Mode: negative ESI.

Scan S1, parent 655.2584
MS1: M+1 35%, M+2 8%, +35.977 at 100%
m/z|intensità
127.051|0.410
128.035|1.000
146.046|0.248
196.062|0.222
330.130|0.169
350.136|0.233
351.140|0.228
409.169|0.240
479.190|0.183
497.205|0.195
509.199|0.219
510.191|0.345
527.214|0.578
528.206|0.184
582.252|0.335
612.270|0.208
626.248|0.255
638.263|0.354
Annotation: Neutral losses: C6H10O4 to 509.199. Fragments with one fitting formula: 146.046 C5H8NO4-, 128.035 C5H6NO3-, 127.051 C5H7N2O2-. Formula: undetermined. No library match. Elutes at 3.2 min. Energy setting: 30.

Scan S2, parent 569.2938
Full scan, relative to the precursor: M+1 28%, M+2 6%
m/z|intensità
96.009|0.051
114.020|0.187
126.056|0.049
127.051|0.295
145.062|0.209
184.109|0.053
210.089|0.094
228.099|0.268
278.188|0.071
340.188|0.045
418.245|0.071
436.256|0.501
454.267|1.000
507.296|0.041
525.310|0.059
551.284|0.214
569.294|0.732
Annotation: Tentatively CCC(C)C(NC(=O)C(N)CCC(=O)O)C(=O)NC(C(=O)N1CCCC1C(=O)NC(CC(N)=O)C(=O)O)C(C)C or a related isomer (C25H42N6O9, [M-H]-). Elutes at 3.2 min. Energy setting: 30.
Peak formulas, by exact mass: m/z 96.009 C4H2NO2-; m/z 114.020 C4H4NO3-; m/z 126.056 C6H8NO2-; m/z 127.051 C5H7N2O2-; m/z 145.062 C5H9N2O3-; m/z 184.109 C8H14N3O2-; m/z 210.089 C9H12N3O3-; m/z 228.099 C9H14N3O4-; m/z 278.188 C15H24N3O2-; m/z 340.188 C16H26N3O5-; m/z 454.267 C21H36N5O6-; m/z 551.284 C25H39N6O8- (loss of H2O); m/z 569.294 C25H41N6O9- (precursor)

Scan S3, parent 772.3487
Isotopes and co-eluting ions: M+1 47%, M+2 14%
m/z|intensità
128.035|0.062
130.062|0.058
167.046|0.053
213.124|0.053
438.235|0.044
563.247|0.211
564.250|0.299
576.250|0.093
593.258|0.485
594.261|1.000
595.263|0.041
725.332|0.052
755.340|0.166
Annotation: Fragments with one fitting formula: 167.046 C7H7N2O3-, 128.035 C5H6NO3-. Formula: undetermined. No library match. Elutes at 3.3 min. Energy setting: 30.

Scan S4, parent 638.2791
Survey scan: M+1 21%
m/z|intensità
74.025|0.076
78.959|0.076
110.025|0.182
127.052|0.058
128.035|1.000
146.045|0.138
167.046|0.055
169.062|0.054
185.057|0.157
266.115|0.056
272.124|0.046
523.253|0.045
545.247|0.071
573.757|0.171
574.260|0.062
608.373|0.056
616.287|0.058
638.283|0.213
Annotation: Likely formula C27H41N7O11 ([M-H]-, ion C27H40N7O11-). This scan alone may not settle the call. Elutes at 3.3 min. Energy setting: 30.
Peak formulas, by exact mass: m/z 74.025 C2H4NO2-; m/z 110.025 C5H4NO2-; m/z 127.052 C5H7N2O2-; m/z 128.035 C5H6NO3-; m/z 146.045 C5H8NO4-; m/z 167.046 C7H7N2O3-; m/z 169.062 C7H9N2O3-; m/z 185.057 C7H9N2O4-; m/z 266.115 C12H16N3O4-; m/z 545.247 C23H37N4O11- (loss of C4H3N3); m/z 638.283 C27H40N7O11- (precursor)

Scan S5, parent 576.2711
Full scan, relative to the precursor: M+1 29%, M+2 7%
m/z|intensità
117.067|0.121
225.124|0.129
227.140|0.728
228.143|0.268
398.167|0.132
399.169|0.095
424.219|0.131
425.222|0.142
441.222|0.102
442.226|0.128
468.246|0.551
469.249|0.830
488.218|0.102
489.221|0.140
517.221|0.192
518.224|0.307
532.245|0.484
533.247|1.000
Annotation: Likely formula C24H43N5O9S ([M-H]-, ion C24H42N5O9S-). Elutes at 3.3 min. Energy setting: 30.
Peak formulas, by exact mass: m/z 117.067 C4H9N2O2-; m/z 225.124 C11H17N2O3-; m/z 227.140 C11H19N2O3-; m/z 398.167 C22H26N2O3S-•; m/z 399.169 C16H31O9S-; m/z 424.219 C19H30N5O6-; m/z 441.222 C19H31N5O7-•; m/z 442.226 C22H36NO6S-; m/z 468.246 C21H34N5O7-; m/z 469.249 C22H37N4O5S-; m/z 488.218 C20H34N5O7S- (loss of C4H8O2); m/z 517.221 C21H35N5O8S-•; m/z 532.245 C22H38N5O8S- (loss of C2H4O)

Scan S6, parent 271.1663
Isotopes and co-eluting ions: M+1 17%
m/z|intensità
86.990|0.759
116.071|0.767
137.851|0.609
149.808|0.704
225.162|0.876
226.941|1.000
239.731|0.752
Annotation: Best ion formula, uncertain: C13H23N2O4-. This scan alone may not settle the call. Some main peaks are unassigned, so the spectrum may be mixed. Elutes at 3.3 min. Energy setting: 30.

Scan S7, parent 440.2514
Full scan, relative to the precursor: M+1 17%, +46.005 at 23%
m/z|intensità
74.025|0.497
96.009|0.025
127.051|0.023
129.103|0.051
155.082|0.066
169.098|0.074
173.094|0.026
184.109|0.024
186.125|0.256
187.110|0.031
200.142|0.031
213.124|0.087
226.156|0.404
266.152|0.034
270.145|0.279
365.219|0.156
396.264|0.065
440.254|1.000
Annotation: Tentatively CCC(C)C(N)C(=O)N1CCCC1C(=O)NCC(=O)NC(C(=O)NCC(=O)O)C(C)C or a related isomer (C20H35N5O6, [M-H]-). Likely class: Polypeptides. Elutes at 3.3 min. Energy setting: 30.
Peak formulas, by exact mass: m/z 74.025 C2H4NO2-; m/z 96.009 C4H2NO2-; m/z 127.051 C5H7N2O2-; m/z 129.103 C6H13N2O-; m/z 155.082 C7H11N2O2-; m/z 169.098 C8H13N2O2-; m/z 184.109 C8H14N3O2-; m/z 186.125 C8H16N3O2-; m/z 213.124 C10H17N2O3-; m/z 226.156 C11H20N3O2-; m/z 270.145 C12H20N3O4-; m/z 365.219 C18H29N4O4- (loss of C2H5NO2); m/z 440.254 C20H34N5O6- (precursor)

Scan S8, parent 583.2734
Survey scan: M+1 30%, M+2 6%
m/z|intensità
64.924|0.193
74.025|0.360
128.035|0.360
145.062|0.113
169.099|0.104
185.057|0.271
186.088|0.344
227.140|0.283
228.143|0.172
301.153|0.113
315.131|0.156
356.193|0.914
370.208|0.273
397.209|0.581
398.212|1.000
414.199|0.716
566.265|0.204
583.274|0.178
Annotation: Likely formula C25H40N6O10 ([M-H]-, ion C25H39N6O10-). This scan alone may not settle the call. Elutes at 3.3 min. Energy setting: 30.
Peak formulas, by exact mass: m/z 74.025 C2H4NO2-; m/z 128.035 C5H6NO3-; m/z 145.062 C5H9N2O3-; m/z 169.099 C8H13N2O2-; m/z 185.057 C7H9N2O4-; m/z 186.088 C7H12N3O3-; m/z 227.140 C11H19N2O3-; m/z 301.153 C12H21N4O5-; m/z 315.131 C12H19N4O6-; m/z 370.208 C15H32NO9-; m/z 414.199 C17H28N5O7-; m/z 583.274 C25H39N6O10- (precursor)

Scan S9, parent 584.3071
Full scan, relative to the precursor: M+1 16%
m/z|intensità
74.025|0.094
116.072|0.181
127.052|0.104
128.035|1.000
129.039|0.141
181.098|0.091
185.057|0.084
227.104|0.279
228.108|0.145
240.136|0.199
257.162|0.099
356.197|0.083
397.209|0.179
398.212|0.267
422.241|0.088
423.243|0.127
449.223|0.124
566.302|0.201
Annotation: Likely formula C25H43N7O9 ([M-H]-, ion C25H42N7O9-). This scan alone may not settle the call. Elutes at 3.3 min. Energy setting: 30.
Peak formulas, by exact mass: m/z 74.025 C2H4NO2-; m/z 116.072 C5H10NO2-; m/z 127.052 C5H7N2O2-; m/z 128.035 C5H6NO3-; m/z 181.098 C9H13N2O2-; m/z 185.057 C7H9N2O4-; m/z 240.136 C11H18N3O3-; m/z 257.162 C11H21N4O3-; m/z 356.197 C20H26N3O3-; m/z 397.209 C18H29N4O6-; m/z 449.223 C16H31N7O8-•

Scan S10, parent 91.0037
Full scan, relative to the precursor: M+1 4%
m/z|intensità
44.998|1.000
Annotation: Ion formula C2H3O4-; adduct and structure open. This scan alone may not settle the call. Elutes at 3.4 min. Energy setting: 30.
Peak formulas, by exact mass: m/z 44.998 CHO2- (loss of CH2O2)

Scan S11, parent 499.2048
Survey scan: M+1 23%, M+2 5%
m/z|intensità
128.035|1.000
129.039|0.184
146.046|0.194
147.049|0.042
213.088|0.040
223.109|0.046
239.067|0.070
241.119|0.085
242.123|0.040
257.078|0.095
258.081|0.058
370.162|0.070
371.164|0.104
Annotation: Likely formula C21H32N4O10 ([M-H]-, ion C21H31N4O10-). Elutes at 3.4 min. Energy setting: 30.
Peak formulas, by exact mass: m/z 128.035 C5H6NO3-; m/z 146.046 C5H8NO4-; m/z 213.088 C9H13N2O4-; m/z 223.109 C11H15N2O3-; m/z 239.067 C10H11N2O5-; m/z 241.119 C11H17N2O4-; m/z 257.078 C10H13N2O6-; m/z 370.162 C16H24N3O7-
Chance of each structure for C21H32N4O10 [M-H]-: CCC(C)C(NC(=O)C1CCC(=O)N1)C(=O)NC(CCC(=O)O)C(=O)NC(CCC(=O)O)C(=O)O (in silico): 0.09; CC(C)CC(NC(=O)C1CCC(=O)N1)C(=O)NC(CCC(=O)O)C(=O)NC(CCC(=O)O)C(=O)O (in silico): 0.08; something else: 0.83

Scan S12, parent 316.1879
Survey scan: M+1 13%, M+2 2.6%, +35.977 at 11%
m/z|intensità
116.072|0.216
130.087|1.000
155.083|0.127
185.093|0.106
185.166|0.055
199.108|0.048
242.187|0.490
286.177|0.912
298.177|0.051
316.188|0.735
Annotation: Tentatively Ser-Val-Leu, CC(C)CC(NC(=O)C(NC(=O)C(N)CO)C(C)C)C(=O)O or a related isomer (C14H27N3O5, [M-H]-). Likely class: Carboxylic acids and derivatives. Elutes at 3.4 min. Energy setting: 30.
Peak formulas, by exact mass: m/z 116.072 C5H10NO2-; m/z 130.087 C6H12NO2-; m/z 155.083 C7H11N2O2-; m/z 185.093 C8H13N2O3-; m/z 185.166 C10H21N2O-; m/z 199.108 C9H15N2O3-; m/z 242.187 C12H24N3O2- (loss of C2H2O3); m/z 286.177 C13H24N3O4- (loss of CH2O); m/z 298.177 C14H24N3O4- (loss of H2O); m/z 316.188 C14H26N3O5- (precursor)

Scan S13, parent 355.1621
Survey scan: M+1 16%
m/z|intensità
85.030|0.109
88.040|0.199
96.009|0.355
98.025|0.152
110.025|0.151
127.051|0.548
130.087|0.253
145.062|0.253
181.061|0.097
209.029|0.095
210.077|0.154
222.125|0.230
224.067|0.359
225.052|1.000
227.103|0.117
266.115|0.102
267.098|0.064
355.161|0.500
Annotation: Ion formula C15H23N4O6-; adduct and structure open. This scan alone may not settle the call. Elutes at 3.4 min. Energy setting: 30.
Peak formulas, by exact mass: m/z 85.030 C4H5O2-; m/z 88.040 C3H6NO2-; m/z 96.009 C4H2NO2-; m/z 98.025 C4H4NO2-; m/z 110.025 C5H4NO2-; m/z 127.051 C5H7N2O2-; m/z 130.087 C6H12NO2-; m/z 145.062 C5H9N2O3-; m/z 181.061 C8H9N2O3-; m/z 210.077 C10H12NO4-; m/z 222.125 C11H16N3O2-; m/z 224.067 C9H10N3O4-; m/z 225.052 C9H9N2O5-; m/z 227.103 C10H15N2O4-; m/z 266.115 C12H16N3O4- (loss of C3H7NO2); m/z 267.098 C12H15N2O5- (loss of C3H8N2O); m/z 355.161 C15H23N4O6- (precursor)

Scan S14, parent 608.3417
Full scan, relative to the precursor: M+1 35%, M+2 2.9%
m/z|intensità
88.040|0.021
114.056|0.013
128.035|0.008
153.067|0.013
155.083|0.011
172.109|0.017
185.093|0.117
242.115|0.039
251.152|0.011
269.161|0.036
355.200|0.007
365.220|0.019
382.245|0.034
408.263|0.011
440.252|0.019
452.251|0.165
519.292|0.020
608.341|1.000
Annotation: Likely formula C28H47N7O8 ([M-H]-, ion C28H46N7O8-). Likely class: Polypeptides. Elutes at 3.4 min. Energy setting: 30.
Peak formulas, by exact mass: m/z 88.040 C3H6NO2-; m/z 114.056 C5H8NO2-; m/z 128.035 C5H6NO3-; m/z 153.067 C7H9N2O2-; m/z 155.083 C7H11N2O2-; m/z 172.109 C7H14N3O2-; m/z 185.093 C8H13N2O3-; m/z 242.115 C10H16N3O4-; m/z 251.152 C12H19N4O2-; m/z 365.220 C18H29N4O4-; m/z 408.263 C20H34N5O4-; m/z 440.252 C20H34N5O6-; m/z 452.251 C21H34N5O6-; m/z 519.292 C25H39N6O6- (loss of C3H7NO2); m/z 608.341 C28H46N7O8- (precursor)

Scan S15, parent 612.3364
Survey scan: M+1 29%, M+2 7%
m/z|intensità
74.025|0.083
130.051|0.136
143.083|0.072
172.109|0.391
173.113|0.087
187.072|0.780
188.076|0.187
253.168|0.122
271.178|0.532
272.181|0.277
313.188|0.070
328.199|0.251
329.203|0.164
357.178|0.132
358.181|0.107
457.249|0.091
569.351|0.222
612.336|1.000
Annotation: Best ion formula, uncertain: C27H46N7O9-. This ion alone may not settle the call. Elutes at 3.4 min. Energy setting: 30.
Peak formulas, by exact mass: m/z 74.025 C2H4NO2-; m/z 130.051 C5H8NO3-; m/z 143.083 C6H11N2O2-; m/z 172.109 C7H14N3O2-; m/z 187.072 C7H11N2O4-; m/z 253.168 C12H21N4O2-; m/z 271.178 C12H23N4O3-; m/z 313.188 C14H25N4O4-; m/z 328.199 C14H26N5O4-; m/z 357.178 C15H25N4O6-; m/z 612.336 C27H46N7O9- (precursor)

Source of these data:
Organism: Lacticaseibacillus casei
Acquired on: Thermo Orbitrap Exploris 120
Run details: material: bacterial cells; method: negative ion mode, reversed phase; treatment: hydrogen peroxide oxidative stress; medium: MRS; genotype: wild type; dose: 1.5 mM; time: 2 hours
Project: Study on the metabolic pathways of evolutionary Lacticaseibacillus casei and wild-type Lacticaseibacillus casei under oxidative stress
